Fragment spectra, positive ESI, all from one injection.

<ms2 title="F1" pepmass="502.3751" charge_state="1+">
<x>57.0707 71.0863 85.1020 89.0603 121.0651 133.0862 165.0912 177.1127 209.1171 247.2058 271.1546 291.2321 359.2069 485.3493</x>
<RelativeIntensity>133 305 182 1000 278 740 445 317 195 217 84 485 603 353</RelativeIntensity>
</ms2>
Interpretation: Tentatively CCCCCCCCCc1ccc(OCCOCCOCCOCCOCCOCCO)cc1 or a related isomer (C27H48O7, [M+NH4]+). Likely class: Benzene and substituted derivatives. Confidence 0.51. Retention time: 435 s.
Assigned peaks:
  57.0707 = C4H9+
  71.0863 = C5H11+
  85.1020 = C6H13+
  121.0651 = C8H9O+
  165.0912 = C10H13O2+
  209.1171 = C12H17O3+
  247.2058 = C17H27O+
  271.1546 = C14H23O5+
  359.2069 = C18H31O7+
  485.3493 = C27H49O7+
Chance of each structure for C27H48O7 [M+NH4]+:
  CCCCCCC(C)(C)c1ccc(OCCOCCOCCOCCOCCOCCO)cc1 (0.21)
  CCCCCCCCCc1ccc(OCCOCCOCCOCCOCCOCCO)cc1 (0.14)
  none of these (0.65)

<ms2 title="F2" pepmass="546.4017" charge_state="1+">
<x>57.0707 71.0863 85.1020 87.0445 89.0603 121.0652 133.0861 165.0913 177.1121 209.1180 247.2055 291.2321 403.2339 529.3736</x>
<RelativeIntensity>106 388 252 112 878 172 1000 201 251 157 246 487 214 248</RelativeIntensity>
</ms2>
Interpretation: Tentatively CCCCCCCCCc1ccc(OCCOCCOCCOCCOCCOCCOCCO)cc1 or a related isomer (C29H52O8, [M+NH4]+). Likely class: Benzene and substituted derivatives. Confidence 0.52. Retention time: 435 s.
Assigned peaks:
  57.0707 = C4H9+
  71.0863 = C5H11+
  85.1020 = C6H13+
  87.0445 = C4H7O2+
  121.0652 = C8H9O+
  165.0913 = C10H13O2+
  209.1180 = C12H17O3+
  247.2055 = C17H27O+
  291.2321 = C19H31O2+
  403.2339 = C20H35O8+
  529.3736 = C29H53O8+
Chance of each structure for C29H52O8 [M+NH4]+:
  CCCCCCCCCc1ccc(OCCOCCOCCOCCOCCOCCOCCO)cc1 (0.22)
  CCCCCCC(C)(C)c1ccc(OCCOCCOCCOCCOCCOCCOCCO)cc1 (0.18)
  none of these (0.60)

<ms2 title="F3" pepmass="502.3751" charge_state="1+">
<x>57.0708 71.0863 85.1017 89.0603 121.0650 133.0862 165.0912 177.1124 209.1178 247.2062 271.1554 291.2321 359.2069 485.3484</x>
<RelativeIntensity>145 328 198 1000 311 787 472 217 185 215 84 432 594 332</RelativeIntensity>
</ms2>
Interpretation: Tentatively CCCCCCCCCc1ccc(OCCOCCOCCOCCOCCOCCO)cc1 or a related isomer (C27H48O7, [M+NH4]+). Likely class: Benzene and substituted derivatives. Confidence 0.51. Retention time: 435 s.
Assigned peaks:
  57.0708 = C4H9+
  71.0863 = C5H11+
  85.1017 = C6H13+
  121.0650 = C8H9O+
  165.0912 = C10H13O2+
  209.1178 = C12H17O3+
  247.2062 = C17H27O+
  271.1554 = C14H23O5+
  359.2069 = C18H31O7+
  485.3484 = C27H49O7+
Chance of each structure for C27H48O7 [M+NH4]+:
  CCCCCCC(C)(C)c1ccc(OCCOCCOCCOCCOCCOCCO)cc1 (0.21)
  CCCCCCCCCc1ccc(OCCOCCOCCOCCOCCOCCO)cc1 (0.14)
  none of these (0.65)

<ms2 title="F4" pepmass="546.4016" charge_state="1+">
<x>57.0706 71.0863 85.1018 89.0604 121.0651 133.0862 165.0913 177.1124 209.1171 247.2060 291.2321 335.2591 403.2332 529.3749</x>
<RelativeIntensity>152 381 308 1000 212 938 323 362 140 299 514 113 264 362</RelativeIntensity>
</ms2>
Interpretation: Tentatively CCCCCCCCCc1ccc(OCCOCCOCCOCCOCCOCCOCCO)cc1 or a related isomer (C29H52O8, [M+NH4]+). Confidence 0.52. Retention time: 436 s.
Assigned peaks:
  57.0706 = C4H9+
  71.0863 = C5H11+
  85.1018 = C6H13+
  121.0651 = C8H9O+
  165.0913 = C10H13O2+
  209.1171 = C12H17O3+
  247.2060 = C17H27O+
  291.2321 = C19H31O2+
  403.2332 = C20H35O8+
  529.3749 = C29H53O8+
Chance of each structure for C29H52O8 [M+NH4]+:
  CCCCCCCCCc1ccc(OCCOCCOCCOCCOCCOCCOCCO)cc1 (0.22)
  CCCCCCC(C)(C)c1ccc(OCCOCCOCCOCCOCCOCCOCCO)cc1 (0.18)
  none of these (0.60)

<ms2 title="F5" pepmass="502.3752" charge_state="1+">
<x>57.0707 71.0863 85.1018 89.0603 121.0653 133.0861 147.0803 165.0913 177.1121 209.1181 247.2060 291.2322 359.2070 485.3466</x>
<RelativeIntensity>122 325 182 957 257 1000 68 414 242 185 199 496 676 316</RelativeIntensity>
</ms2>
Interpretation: Tentatively CCCCCCCCCc1ccc(OCCOCCOCCOCCOCCOCCO)cc1 or a related isomer (C27H48O7, [M+NH4]+). Likely class: Benzene and substituted derivatives. Confidence 0.51. Retention time: 436 s.
Assigned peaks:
  57.0707 = C4H9+
  71.0863 = C5H11+
  85.1018 = C6H13+
  121.0653 = C8H9O+
  147.0803 = C10H11O+
  165.0913 = C10H13O2+
  209.1181 = C12H17O3+
  247.2060 = C17H27O+
  359.2070 = C18H31O7+
  485.3466 = C27H49O7+
Chance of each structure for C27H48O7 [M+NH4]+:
  CCCCCCC(C)(C)c1ccc(OCCOCCOCCOCCOCCOCCO)cc1 (0.21)
  CCCCCCCCCc1ccc(OCCOCCOCCOCCOCCOCCO)cc1 (0.14)
  none of these (0.65)

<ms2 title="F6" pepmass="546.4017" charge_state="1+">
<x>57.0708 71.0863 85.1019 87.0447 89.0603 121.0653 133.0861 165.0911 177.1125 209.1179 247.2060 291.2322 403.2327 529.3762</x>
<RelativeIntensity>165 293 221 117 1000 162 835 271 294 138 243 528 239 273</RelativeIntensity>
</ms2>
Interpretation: Tentatively CCCCCCCCCc1ccc(OCCOCCOCCOCCOCCOCCOCCO)cc1 or a related isomer (C29H52O8, [M+NH4]+). Likely class: Benzene and substituted derivatives. Confidence 0.52. Retention time: 437 s.
Assigned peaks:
  57.0708 = C4H9+
  71.0863 = C5H11+
  85.1019 = C6H13+
  87.0447 = C4H7O2+
  121.0653 = C8H9O+
  165.0911 = C10H13O2+
  209.1179 = C12H17O3+
  247.2060 = C17H27O+
  291.2322 = C19H31O2+
  403.2327 = C20H35O8+
  529.3762 = C29H53O8+
Chance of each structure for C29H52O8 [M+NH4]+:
  CCCCCCCCCc1ccc(OCCOCCOCCOCCOCCOCCOCCO)cc1 (0.22)
  CCCCCCC(C)(C)c1ccc(OCCOCCOCCOCCOCCOCCOCCO)cc1 (0.18)
  none of these (0.60)

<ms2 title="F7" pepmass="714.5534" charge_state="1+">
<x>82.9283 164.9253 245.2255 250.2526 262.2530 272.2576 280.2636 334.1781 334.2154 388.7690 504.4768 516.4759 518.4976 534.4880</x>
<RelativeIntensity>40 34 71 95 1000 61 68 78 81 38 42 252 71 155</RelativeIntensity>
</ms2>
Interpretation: A weak lead: HexCer 34:2;O3, C40H75NO9, [M+H]+. Confidence 0.50. Retention time: 437 s.
Assigned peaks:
  250.2526 = C17H32N+
  262.2530 = C18H32N+
  280.2636 = C18H34NO+
  504.4768 = C33H62NO2+
  534.4880 = C34H64NO3+

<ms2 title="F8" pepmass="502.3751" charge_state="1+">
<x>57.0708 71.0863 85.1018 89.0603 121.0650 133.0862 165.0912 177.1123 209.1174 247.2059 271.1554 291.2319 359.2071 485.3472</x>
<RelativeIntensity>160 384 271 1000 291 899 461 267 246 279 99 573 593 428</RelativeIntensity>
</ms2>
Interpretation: Tentatively CCCCCCCCCc1ccc(OCCOCCOCCOCCOCCOCCO)cc1 or a related isomer (C27H48O7, [M+NH4]+). Likely class: Benzene and substituted derivatives. Confidence 0.51. Retention time: 437 s.
Assigned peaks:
  57.0708 = C4H9+
  71.0863 = C5H11+
  85.1018 = C6H13+
  121.0650 = C8H9O+
  165.0912 = C10H13O2+
  209.1174 = C12H17O3+
  247.2059 = C17H27O+
  271.1554 = C14H23O5+
  359.2071 = C18H31O7+
  485.3472 = C27H49O7+
Chance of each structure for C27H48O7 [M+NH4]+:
  CCCCCCC(C)(C)c1ccc(OCCOCCOCCOCCOCCOCCO)cc1 (0.21)
  CCCCCCCCCc1ccc(OCCOCCOCCOCCOCCOCCO)cc1 (0.14)
  none of these (0.65)

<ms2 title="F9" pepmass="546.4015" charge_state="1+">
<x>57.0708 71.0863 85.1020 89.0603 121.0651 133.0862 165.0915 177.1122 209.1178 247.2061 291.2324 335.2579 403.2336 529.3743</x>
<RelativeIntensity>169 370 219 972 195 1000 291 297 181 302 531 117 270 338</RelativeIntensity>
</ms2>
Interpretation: Tentatively CCCCCCCCCc1ccc(OCCOCCOCCOCCOCCOCCOCCO)cc1 or a related isomer (C29H52O8, [M+NH4]+). Likely class: Benzene and substituted derivatives. Confidence 0.52. Retention time: 437 s.
Assigned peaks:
  57.0708 = C4H9+
  71.0863 = C5H11+
  85.1020 = C6H13+
  121.0651 = C8H9O+
  165.0915 = C10H13O2+
  209.1178 = C12H17O3+
  247.2061 = C17H27O+
  291.2324 = C19H31O2+
  403.2336 = C20H35O8+
  529.3743 = C29H53O8+
Chance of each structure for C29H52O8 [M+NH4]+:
  CCCCCCCCCc1ccc(OCCOCCOCCOCCOCCOCCOCCO)cc1 (0.22)
  CCCCCCC(C)(C)c1ccc(OCCOCCOCCOCCOCCOCCOCCO)cc1 (0.18)
  none of these (0.60)

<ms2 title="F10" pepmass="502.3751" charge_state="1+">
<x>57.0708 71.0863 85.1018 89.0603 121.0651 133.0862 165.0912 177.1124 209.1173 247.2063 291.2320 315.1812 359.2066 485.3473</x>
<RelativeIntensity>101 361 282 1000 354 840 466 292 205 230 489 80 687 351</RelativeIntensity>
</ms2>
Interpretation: Tentatively CCCCCCCCCc1ccc(OCCOCCOCCOCCOCCOCCO)cc1 or a related isomer (C27H48O7, [M+NH4]+). Likely class: Benzene and substituted derivatives. Confidence 0.51. Retention time: 438 s.
Assigned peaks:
  57.0708 = C4H9+
  71.0863 = C5H11+
  85.1018 = C6H13+
  121.0651 = C8H9O+
  165.0912 = C10H13O2+
  209.1173 = C12H17O3+
  247.2063 = C17H27O+
  315.1812 = C16H27O6+
  359.2066 = C18H31O7+
  485.3473 = C27H49O7+
Chance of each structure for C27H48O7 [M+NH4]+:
  CCCCCCC(C)(C)c1ccc(OCCOCCOCCOCCOCCOCCO)cc1 (0.21)
  CCCCCCCCCc1ccc(OCCOCCOCCOCCOCCOCCO)cc1 (0.14)
  none of these (0.65)

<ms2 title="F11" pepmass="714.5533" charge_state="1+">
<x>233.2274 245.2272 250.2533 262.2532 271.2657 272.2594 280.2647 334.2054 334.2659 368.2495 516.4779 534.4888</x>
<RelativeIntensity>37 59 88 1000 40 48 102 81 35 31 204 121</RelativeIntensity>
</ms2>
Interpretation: A weak lead: HexCer 34:2;O3, C40H75NO9, [M+H]+. Confidence 0.50. Retention time: 438 s.
Assigned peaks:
  245.2272 = C18H29+
  250.2533 = C17H32N+
  262.2532 = C18H32N+
  272.2594 = C16H34NO2+
  280.2647 = C18H34NO+
  516.4779 = C34H62NO2+
  534.4888 = C34H64NO3+

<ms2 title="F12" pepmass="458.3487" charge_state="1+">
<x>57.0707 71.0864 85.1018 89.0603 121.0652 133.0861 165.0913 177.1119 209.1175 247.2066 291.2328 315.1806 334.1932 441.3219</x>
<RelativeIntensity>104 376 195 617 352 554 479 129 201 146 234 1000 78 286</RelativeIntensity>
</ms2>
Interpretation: Tentatively CCCCCCCCCc1ccc(OCCOCCOCCOCCOCCO)cc1 or a related isomer (C25H44O6, [M+NH4]+). Likely class: Benzene and substituted derivatives. Confidence 0.51. Retention time: 438 s.
Assigned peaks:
  57.0707 = C4H9+
  71.0864 = C5H11+
  85.1018 = C6H13+
  121.0652 = C8H9O+
  165.0913 = C10H13O2+
  209.1175 = C12H17O3+
  247.2066 = C17H27O+
  315.1806 = C16H27O6+
  441.3219 = C25H45O6+
Chance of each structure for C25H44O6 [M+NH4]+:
  CCCCCCC(C)(C)c1ccc(OCCOCCOCCOCCOCCO)cc1 (0.28)
  CCCCCCCCCc1ccc(OCCOCCOCCOCCOCCO)cc1 (0.14)
  none of these (0.58)

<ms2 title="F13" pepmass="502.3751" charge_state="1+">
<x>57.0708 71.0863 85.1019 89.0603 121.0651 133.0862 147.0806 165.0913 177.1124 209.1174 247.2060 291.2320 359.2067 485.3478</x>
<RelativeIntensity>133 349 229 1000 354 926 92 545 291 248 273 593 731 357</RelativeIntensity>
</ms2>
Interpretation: Tentatively CCCCCCCCCc1ccc(OCCOCCOCCOCCOCCOCCO)cc1 or a related isomer (C27H48O7, [M+NH4]+). Confidence 0.51. Retention time: 439 s.
Assigned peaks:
  57.0708 = C4H9+
  71.0863 = C5H11+
  85.1019 = C6H13+
  121.0651 = C8H9O+
  147.0806 = C10H11O+
  165.0913 = C10H13O2+
  209.1174 = C12H17O3+
  247.2060 = C17H27O+
  359.2067 = C18H31O7+
  485.3478 = C27H49O7+
Chance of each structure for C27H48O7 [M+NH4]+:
  CCCCCCC(C)(C)c1ccc(OCCOCCOCCOCCOCCOCCO)cc1 (0.21)
  CCCCCCCCCc1ccc(OCCOCCOCCOCCOCCOCCO)cc1 (0.14)
  none of these (0.65)

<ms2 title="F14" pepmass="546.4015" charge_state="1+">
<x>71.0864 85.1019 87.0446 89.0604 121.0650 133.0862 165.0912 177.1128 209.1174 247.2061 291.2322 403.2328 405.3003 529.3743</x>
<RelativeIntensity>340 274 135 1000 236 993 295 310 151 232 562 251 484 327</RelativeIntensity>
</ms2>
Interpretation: Tentatively CCCCCCCCCc1ccc(OCCOCCOCCOCCOCCOCCOCCO)cc1 or a related isomer (C29H52O8, [M+NH4]+). Likely class: Benzene and substituted derivatives. Confidence 0.52. Retention time: 439 s.
Assigned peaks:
  71.0864 = C5H11+
  85.1019 = C6H13+
  87.0446 = C4H7O2+
  121.0650 = C8H9O+
  165.0912 = C10H13O2+
  209.1174 = C12H17O3+
  247.2061 = C17H27O+
  291.2322 = C19H31O2+
  403.2328 = C20H35O8+
  529.3743 = C29H53O8+
Chance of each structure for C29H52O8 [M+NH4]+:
  CCCCCCCCCc1ccc(OCCOCCOCCOCCOCCOCCOCCO)cc1 (0.21)
  CCCCCCC(C)(C)c1ccc(OCCOCCOCCOCCOCCOCCOCCO)cc1 (0.18)
  none of these (0.61)

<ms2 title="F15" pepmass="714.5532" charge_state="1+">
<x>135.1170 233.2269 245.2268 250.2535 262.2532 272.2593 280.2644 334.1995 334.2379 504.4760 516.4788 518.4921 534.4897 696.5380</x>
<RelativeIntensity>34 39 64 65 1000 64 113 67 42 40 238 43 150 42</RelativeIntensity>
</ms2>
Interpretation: A weak lead: HexCer 34:2;O3, C40H75NO9, [M+H]+. Confidence 0.51. Retention time: 439 s.
Assigned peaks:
  245.2268 = C18H29+
  250.2535 = C17H32N+
  262.2532 = C18H32N+
  272.2593 = C16H34NO2+
  280.2644 = C18H34NO+
  334.2379 = C20H32NO3+
  516.4788 = C34H62NO2+
  518.4921 = C34H64NO2+
  534.4897 = C34H64NO3+

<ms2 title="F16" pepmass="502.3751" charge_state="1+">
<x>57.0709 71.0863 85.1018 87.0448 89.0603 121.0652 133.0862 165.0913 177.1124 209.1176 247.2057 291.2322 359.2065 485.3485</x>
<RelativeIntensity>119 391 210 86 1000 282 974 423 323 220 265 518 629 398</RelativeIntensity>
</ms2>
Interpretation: Tentatively CCCCCCCCCc1ccc(OCCOCCOCCOCCOCCOCCO)cc1 or a related isomer (C27H48O7, [M+NH4]+). Likely class: Benzene and substituted derivatives. Confidence 0.51. Retention time: 439 s.
Assigned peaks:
  57.0709 = C4H9+
  71.0863 = C5H11+
  85.1018 = C6H13+
  87.0448 = C4H7O2+
  121.0652 = C8H9O+
  165.0913 = C10H13O2+
  209.1176 = C12H17O3+
  247.2057 = C17H27O+
  359.2065 = C18H31O7+
  485.3485 = C27H49O7+
Chance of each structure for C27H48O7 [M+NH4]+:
  CCCCCCC(C)(C)c1ccc(OCCOCCOCCOCCOCCOCCO)cc1 (0.21)
  CCCCCCCCCc1ccc(OCCOCCOCCOCCOCCOCCO)cc1 (0.14)
  none of these (0.65)

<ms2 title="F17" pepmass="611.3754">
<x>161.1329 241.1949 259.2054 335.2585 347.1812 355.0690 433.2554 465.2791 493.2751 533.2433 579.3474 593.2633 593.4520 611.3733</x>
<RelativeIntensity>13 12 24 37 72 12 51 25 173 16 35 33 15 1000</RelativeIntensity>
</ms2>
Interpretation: Small ions: 161.1329 C12H17+. Tentative formulas, best first: C40H51O5+ (73% of fragment height). Retention time: 440 s.

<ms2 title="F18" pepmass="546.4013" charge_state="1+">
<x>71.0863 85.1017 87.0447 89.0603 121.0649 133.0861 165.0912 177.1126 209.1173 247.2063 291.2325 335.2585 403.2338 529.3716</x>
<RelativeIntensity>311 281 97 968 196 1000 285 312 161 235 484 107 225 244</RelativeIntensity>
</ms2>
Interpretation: Tentatively CCCCCCCCCc1ccc(OCCOCCOCCOCCOCCOCCOCCO)cc1 or a related isomer (C29H52O8, [M+NH4]+). Likely class: Benzene and substituted derivatives. Confidence 0.52. Retention time: 440 s.
Assigned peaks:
  71.0863 = C5H11+
  85.1017 = C6H13+
  87.0447 = C4H7O2+
  121.0649 = C8H9O+
  165.0912 = C10H13O2+
  209.1173 = C12H17O3+
  247.2063 = C17H27O+
  291.2325 = C19H31O2+
  403.2338 = C20H35O8+
Chance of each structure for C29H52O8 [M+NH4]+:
  CCCCCCCCCc1ccc(OCCOCCOCCOCCOCCOCCOCCO)cc1 (0.22)
  CCCCCCC(C)(C)c1ccc(OCCOCCOCCOCCOCCOCCOCCO)cc1 (0.18)
  none of these (0.60)

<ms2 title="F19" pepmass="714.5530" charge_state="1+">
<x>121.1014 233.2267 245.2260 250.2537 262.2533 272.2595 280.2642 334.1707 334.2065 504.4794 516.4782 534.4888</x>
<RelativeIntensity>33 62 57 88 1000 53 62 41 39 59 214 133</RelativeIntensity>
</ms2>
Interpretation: A weak lead: HexCer 34:2;O3, C40H75NO9, [M+H]+. Confidence 0.51. Retention time: 440 s.
Assigned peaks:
  233.2267 = C17H29+
  245.2260 = C18H29+
  250.2537 = C17H32N+
  262.2533 = C18H32N+
  272.2595 = C16H34NO2+
  280.2642 = C18H34NO+
  504.4794 = C33H62NO2+
  516.4782 = C34H62NO2+
  534.4888 = C34H64NO3+

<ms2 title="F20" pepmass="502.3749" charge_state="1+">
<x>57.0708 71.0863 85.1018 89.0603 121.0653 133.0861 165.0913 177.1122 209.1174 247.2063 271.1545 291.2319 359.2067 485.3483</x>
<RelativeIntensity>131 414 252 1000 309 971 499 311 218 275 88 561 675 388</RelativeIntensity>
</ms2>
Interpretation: Tentatively CCCCCCCCCc1ccc(OCCOCCOCCOCCOCCOCCO)cc1 or a related isomer (C27H48O7, [M+NH4]+). Likely class: Benzene and substituted derivatives. Confidence 0.51. Retention time: 440 s.
Assigned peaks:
  57.0708 = C4H9+
  71.0863 = C5H11+
  85.1018 = C6H13+
  121.0653 = C8H9O+
  165.0913 = C10H13O2+
  209.1174 = C12H17O3+
  247.2063 = C17H27O+
  271.1545 = C14H23O5+
  359.2067 = C18H31O7+
  485.3483 = C27H49O7+
Chance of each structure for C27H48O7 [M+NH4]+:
  CCCCCCC(C)(C)c1ccc(OCCOCCOCCOCCOCCOCCO)cc1 (0.21)
  CCCCCCCCCc1ccc(OCCOCCOCCOCCOCCOCCO)cc1 (0.14)
  none of these (0.65)

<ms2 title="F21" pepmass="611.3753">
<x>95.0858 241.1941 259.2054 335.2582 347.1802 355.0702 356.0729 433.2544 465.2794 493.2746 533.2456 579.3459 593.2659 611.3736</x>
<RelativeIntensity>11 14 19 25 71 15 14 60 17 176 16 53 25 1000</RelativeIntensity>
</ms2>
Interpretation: Small ions: 95.0858 C7H11+. Tentative formulas, best first: C40H51O5+ (66% of fragment height). Retention time: 441 s.

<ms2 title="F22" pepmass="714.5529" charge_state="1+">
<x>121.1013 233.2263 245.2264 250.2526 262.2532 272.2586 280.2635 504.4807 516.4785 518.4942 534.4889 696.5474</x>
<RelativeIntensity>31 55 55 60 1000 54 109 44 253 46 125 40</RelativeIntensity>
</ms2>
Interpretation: A weak lead: HexCer 34:2;O3, C40H75NO9, [M+H]+. Confidence 0.51. Retention time: 441 s.
Assigned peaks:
  233.2263 = C17H29+
  245.2264 = C18H29+
  250.2526 = C17H32N+
  262.2532 = C18H32N+
  272.2586 = C16H34NO2+
  280.2635 = C18H34NO+
  504.4807 = C33H62NO2+
  516.4785 = C34H62NO2+
  518.4942 = C34H64NO2+
  534.4889 = C34H64NO3+

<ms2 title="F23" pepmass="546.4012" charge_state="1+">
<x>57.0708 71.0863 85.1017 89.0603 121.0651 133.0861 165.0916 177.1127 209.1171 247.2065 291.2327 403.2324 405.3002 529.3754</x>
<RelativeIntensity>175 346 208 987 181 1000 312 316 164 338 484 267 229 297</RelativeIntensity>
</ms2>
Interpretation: [M+NH4]+ of C29H52O8; best candidate, uncertain: CCCCCCCCCc1ccc(OCCOCCOCCOCCOCCOCCOCCO)cc1. Likely class: Phenol ethers. Confidence 0.54. Retention time: 441 s.
Assigned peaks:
  57.0708 = C4H9+
  71.0863 = C5H11+
  85.1017 = C6H13+
  121.0651 = C8H9O+
  165.0916 = C10H13O2+
  209.1171 = C12H17O3+
  247.2065 = C17H27O+
  291.2327 = C19H31O2+
  403.2324 = C20H35O8+
  529.3754 = C29H53O8+
Chance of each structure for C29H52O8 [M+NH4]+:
  CCCCCCCCCc1ccc(OCCOCCOCCOCCOCCOCCOCCO)cc1 (0.54)
  CCCCCCC(C)(C)c1ccc(OCCOCCOCCOCCOCCOCCOCCO)cc1 (0.09)
  CCC(C)CCC(CC)c1ccc(OCCOCCOCCOCCOCCOCCOCCO)cc1 (0.04)
  none of these (0.33)

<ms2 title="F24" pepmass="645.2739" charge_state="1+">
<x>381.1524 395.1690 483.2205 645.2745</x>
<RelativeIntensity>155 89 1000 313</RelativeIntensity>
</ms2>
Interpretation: Mass differences fit C6H10O5 to 483.2205. Tentative formulas, best first: C28H46NaO15+ (81% of fragment height); C34H45O10S+ (76% of fragment height). The first would be C28H46O15 as [M+Na]+. Assuming C28H46NaO15+: fragment formulas: 483.2205 C22H36NaO10+, 395.1690 C18H28NaO8+, 381.1524 C17H26NaO8+. Retention time: 443 s.

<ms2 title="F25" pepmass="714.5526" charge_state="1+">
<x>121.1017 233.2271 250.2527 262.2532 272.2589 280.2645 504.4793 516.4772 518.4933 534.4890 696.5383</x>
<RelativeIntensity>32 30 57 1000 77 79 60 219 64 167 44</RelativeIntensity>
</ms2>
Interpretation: A weak lead: HexCer 34:2;O3, C40H75NO9, [M+H]+. Confidence 0.51. Retention time: 443 s.
Assigned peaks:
  250.2527 = C17H32N+
  262.2532 = C18H32N+
  272.2589 = C16H34NO2+
  280.2645 = C18H34NO+
  504.4793 = C33H62NO2+
  516.4772 = C34H62NO2+
  518.4933 = C34H64NO2+
  534.4890 = C34H64NO3+

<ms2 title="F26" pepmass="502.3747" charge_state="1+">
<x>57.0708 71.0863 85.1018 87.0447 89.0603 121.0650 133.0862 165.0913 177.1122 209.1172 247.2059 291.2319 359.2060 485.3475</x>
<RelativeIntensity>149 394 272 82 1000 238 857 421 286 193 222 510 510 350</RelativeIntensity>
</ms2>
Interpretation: Tentatively CCCCCCCCCc1ccc(OCCOCCOCCOCCOCCOCCO)cc1 or a related isomer (C27H48O7, [M+NH4]+). Likely class: Benzene and substituted derivatives. Confidence 0.51. Retention time: 443 s.
Assigned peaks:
  57.0708 = C4H9+
  71.0863 = C5H11+
  85.1018 = C6H13+
  87.0447 = C4H7O2+
  121.0650 = C8H9O+
  165.0913 = C10H13O2+
  209.1172 = C12H17O3+
  247.2059 = C17H27O+
  359.2060 = C18H31O7+
  485.3475 = C27H49O7+
Chance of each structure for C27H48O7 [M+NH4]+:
  CCCCCCC(C)(C)c1ccc(OCCOCCOCCOCCOCCOCCO)cc1 (0.21)
  CCCCCCCCCc1ccc(OCCOCCOCCOCCOCCOCCO)cc1 (0.14)
  none of these (0.65)

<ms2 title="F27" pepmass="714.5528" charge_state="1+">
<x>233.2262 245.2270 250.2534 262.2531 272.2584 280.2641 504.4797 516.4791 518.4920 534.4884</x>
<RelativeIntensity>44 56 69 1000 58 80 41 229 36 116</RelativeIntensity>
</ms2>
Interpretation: A weak lead: HexCer 34:2;O3, C40H75NO9, [M+H]+. Confidence 0.51. Retention time: 444 s.
Assigned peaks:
  233.2262 = C17H29+
  245.2270 = C18H29+
  250.2534 = C17H32N+
  262.2531 = C18H32N+
  272.2584 = C16H34NO2+
  280.2641 = C18H34NO+
  504.4797 = C33H62NO2+
  516.4791 = C34H62NO2+
  534.4884 = C34H64NO3+

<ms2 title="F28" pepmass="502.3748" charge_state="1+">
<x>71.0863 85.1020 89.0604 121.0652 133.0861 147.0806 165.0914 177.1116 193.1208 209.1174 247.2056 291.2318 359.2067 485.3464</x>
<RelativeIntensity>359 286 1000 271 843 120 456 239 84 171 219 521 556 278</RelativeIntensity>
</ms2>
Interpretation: Tentatively CCCCCCCCCc1ccc(OCCOCCOCCOCCOCCOCCO)cc1 or a related isomer (C27H48O7, [M+NH4]+). Likely class: Benzene and substituted derivatives. Confidence 0.51. Retention time: 445 s.
Assigned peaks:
  71.0863 = C5H11+
  85.1020 = C6H13+
  121.0652 = C8H9O+
  147.0806 = C10H11O+
  165.0914 = C10H13O2+
  209.1174 = C12H17O3+
  247.2056 = C17H27O+
  359.2067 = C18H31O7+
  485.3464 = C27H49O7+
Chance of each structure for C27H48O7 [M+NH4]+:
  CCCCCCC(C)(C)c1ccc(OCCOCCOCCOCCOCCOCCO)cc1 (0.21)
  CCCCCCCCCc1ccc(OCCOCCOCCOCCOCCOCCO)cc1 (0.14)
  none of these (0.65)

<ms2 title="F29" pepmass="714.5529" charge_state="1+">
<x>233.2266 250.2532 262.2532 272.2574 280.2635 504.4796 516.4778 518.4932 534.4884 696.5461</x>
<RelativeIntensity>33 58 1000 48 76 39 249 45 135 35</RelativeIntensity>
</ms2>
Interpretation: A weak lead: HexCer 34:2;O3, C40H75NO9, [M+H]+. Confidence 0.63. Retention time: 445 s.
Assigned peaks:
  250.2532 = C17H32N+
  262.2532 = C18H32N+
  280.2635 = C18H34NO+
  516.4778 = C34H62NO2+
  518.4932 = C34H64NO2+
  534.4884 = C34H64NO3+

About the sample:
Sample origin: Nicotiana tabacum
Acquired on: Orbitrap Fusion
Setting: botanical garden, adult live plants
Material: flower
Study: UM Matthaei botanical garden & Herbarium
Tags: Plant peptides
Repository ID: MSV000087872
